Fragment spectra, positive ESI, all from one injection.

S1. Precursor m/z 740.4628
(90.1115 6)
(133.0857 100) "C6H13O3+ (*CCOCCOCCO)"
(164.1233 6)
(177.1118 24) "C8H17O4+ (*CCOCCOCCOCCO)"
(184.0729 18) "C9H12O4+•"
(238.2823 6)
(266.7878 7)
(274.2316 5)
(381.3207 6)
(556.2813 6)
(574.2139 6)
(628.7886 7)
(673.8831 5)
Identity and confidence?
Likely HO-PEG16-OH, OCCOCCOCCOCCOCCOCCOCCOCCOCCOCCOCCOCCOCCOCCOCCOCCO (C32H66O17, [M+NH4]+). Estimated probability 0.71. RT = 5.6 min.
Candidates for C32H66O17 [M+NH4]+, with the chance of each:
  HO-PEG16-OH, OCCOCCOCCOCCOCCOCCOCCOCCOCCOCCOCCOCCOCCOCCOCCOCCO 71%
  something else 29%

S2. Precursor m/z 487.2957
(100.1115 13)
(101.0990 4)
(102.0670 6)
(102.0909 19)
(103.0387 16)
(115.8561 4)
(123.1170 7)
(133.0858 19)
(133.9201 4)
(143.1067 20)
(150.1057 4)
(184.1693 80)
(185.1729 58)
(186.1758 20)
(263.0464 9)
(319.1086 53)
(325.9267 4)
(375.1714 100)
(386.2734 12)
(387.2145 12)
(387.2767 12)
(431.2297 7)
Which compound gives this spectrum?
Tentative composition C29H44O4P+. RT = 6.1 min

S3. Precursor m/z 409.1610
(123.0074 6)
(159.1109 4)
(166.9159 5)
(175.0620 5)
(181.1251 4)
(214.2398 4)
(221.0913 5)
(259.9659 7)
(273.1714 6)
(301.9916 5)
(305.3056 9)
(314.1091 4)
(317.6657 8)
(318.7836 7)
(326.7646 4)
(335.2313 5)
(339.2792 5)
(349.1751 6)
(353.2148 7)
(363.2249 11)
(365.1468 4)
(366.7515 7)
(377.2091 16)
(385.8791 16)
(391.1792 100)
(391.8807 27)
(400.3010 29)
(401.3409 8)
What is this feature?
Tentative composition C22H26NaO6+. Much of the strong signal is not assigned to this ion. RT = 6.0 min

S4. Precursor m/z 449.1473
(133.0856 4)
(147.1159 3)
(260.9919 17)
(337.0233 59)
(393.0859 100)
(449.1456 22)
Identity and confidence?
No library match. Candidate ion formulas, none certain: C20H25N4O6S+ (score 0.31, explains 97%); C21H26N2O7P+ (score 0.11, explains 93%). Losses from the precursor: C4H8 to 393.0859. RT = 6.3 min

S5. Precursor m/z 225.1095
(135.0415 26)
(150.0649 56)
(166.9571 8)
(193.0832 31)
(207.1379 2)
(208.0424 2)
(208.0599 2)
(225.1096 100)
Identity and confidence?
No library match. No formula scored well. Losses from the precursor: CH4O to 193.0832. RT = 5.5 min

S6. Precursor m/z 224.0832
(125.0151 27) "C7H6Cl+ (C5H9NO lost)"
(163.0309 4)
(179.0620 38) "C11H12Cl+ (CH3NO lost)"
(189.0464 5) "C12H10Cl+ (H2O + NH3 lost)"
(206.0731 10) "C12H13ClN+ (H2O lost)"
(207.0569 100) "C12H12ClO+ (NH3 lost)"
(224.0835 36) "C12H15ClNO+ precursor"
Which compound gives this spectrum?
Tentatively Norketamine, NC1(c2ccccc2Cl)CCCCC1=O (C12H14ClNO, [M+H]+). Likely class: Benzene and substituted derivatives. Estimated probability 0.55. RT = 5.6 min.
Candidates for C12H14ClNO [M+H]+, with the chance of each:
  Norketamine, NC1(c2ccccc2Cl)CCCCC1=O 55%
  something else 45%

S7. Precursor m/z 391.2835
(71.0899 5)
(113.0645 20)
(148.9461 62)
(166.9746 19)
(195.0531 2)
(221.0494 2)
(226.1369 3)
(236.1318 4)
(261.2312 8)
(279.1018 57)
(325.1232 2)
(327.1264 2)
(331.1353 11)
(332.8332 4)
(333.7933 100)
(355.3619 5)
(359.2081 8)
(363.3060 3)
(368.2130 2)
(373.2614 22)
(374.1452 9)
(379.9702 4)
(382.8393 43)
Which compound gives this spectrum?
Tentative composition C24H39O4+. Much of the strong signal is not assigned to this ion. RT = 5.7 min

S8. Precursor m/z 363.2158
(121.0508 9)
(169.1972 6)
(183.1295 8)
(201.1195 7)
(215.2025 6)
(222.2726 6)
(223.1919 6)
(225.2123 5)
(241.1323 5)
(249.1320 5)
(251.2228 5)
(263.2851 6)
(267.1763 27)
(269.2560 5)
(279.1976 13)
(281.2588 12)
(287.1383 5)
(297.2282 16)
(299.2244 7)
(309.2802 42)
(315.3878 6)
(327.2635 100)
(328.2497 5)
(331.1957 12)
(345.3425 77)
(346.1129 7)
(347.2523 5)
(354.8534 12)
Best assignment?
Tentative composition C21H31O5+. Much of the strong signal is not assigned to this ion. RT = 5.4 min

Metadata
Species: Papio anubis
Acquired on: LTQ Orbitrap Velos (Thermo Scientific)
Study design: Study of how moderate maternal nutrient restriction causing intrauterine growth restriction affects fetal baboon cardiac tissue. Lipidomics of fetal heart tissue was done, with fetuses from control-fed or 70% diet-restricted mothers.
Material: fetal cardiac tissue
Project: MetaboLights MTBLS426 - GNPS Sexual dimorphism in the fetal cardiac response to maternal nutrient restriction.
